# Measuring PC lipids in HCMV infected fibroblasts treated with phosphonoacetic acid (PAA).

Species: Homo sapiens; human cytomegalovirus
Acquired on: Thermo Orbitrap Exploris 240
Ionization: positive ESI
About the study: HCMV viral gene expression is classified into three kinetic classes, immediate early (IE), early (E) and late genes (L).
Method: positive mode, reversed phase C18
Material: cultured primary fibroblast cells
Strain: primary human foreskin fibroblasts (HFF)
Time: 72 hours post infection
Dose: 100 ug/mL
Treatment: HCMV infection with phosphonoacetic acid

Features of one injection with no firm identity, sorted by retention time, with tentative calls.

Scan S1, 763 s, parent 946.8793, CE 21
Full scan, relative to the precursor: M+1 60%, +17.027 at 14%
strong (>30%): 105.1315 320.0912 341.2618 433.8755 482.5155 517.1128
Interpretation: Ion formula probably C60H116NO6+. Some main peaks are unassigned, so the spectrum may be mixed.

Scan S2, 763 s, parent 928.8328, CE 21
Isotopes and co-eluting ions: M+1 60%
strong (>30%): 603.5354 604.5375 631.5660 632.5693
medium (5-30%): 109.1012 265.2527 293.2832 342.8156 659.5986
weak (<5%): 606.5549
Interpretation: Composition C59H110NO6+; not identified further.

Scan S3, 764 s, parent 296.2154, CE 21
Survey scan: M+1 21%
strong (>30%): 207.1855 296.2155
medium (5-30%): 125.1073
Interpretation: Candidate ion formulas, none certain: C16H30N3S+ 0.84. If right, neutral C16H29N3S, [M+H]+. Under C16H30N3S+: assigned ions: 207.1855 C13H23N2+, 125.1073 C7H13N2+. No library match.

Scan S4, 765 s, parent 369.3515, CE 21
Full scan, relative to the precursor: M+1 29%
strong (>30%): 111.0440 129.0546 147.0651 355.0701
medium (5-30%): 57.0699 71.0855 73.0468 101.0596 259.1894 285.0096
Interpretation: Ion formula probably C27H45+. May be an in-source fragment. Some main peaks are unassigned, so the spectrum may be mixed.

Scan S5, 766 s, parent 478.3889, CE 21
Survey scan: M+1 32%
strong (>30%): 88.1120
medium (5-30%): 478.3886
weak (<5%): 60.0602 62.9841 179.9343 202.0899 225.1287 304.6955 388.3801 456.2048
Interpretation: Ion formula probably C29H52NO4+. Likely class: Steroids and steroid derivatives. Estimated probability 0.71.
Annotated peaks: 478.3886: C29H52NO4+ precursor | 88.1120: C5H14N+

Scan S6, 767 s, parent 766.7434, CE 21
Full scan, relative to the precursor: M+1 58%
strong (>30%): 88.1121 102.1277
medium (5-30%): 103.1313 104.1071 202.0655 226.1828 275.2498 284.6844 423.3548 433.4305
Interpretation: Ion formula probably C52H96NO2+. Estimated probability 0.67.

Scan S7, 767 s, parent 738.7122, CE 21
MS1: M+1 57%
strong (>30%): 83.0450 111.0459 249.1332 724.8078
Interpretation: Ion formula probably C50H92NO2+. A better scan would help confirm this. Some main peaks are unassigned, so the spectrum may be mixed.

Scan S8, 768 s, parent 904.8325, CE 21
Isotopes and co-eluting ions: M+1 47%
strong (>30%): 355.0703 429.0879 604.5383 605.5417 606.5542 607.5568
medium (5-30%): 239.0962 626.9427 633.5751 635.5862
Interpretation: Composition C57H110NO6+; not identified further.
